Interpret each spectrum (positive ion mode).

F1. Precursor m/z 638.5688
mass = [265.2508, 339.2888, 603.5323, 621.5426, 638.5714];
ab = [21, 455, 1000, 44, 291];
C39H76NO5+; most likely C39H72O5 as [M+NH4]+. No structure assigned. Likely class: Glycerolipids. Elutes at 490 s.

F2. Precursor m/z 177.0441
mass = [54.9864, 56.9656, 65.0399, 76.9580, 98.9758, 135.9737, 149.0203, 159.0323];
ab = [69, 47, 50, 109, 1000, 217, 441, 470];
Reads as calcium adduct ion (CaC5H13O4+). Elutes at 503 s.

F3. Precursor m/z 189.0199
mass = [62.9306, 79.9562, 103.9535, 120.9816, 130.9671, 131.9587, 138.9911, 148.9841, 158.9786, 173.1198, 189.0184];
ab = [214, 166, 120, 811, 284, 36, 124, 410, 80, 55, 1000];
Likely inorganic or metal-containing ion. Elutes at 504 s.

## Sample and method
Method: positive ion mode
Material: lipid standards
Run type: standard
Data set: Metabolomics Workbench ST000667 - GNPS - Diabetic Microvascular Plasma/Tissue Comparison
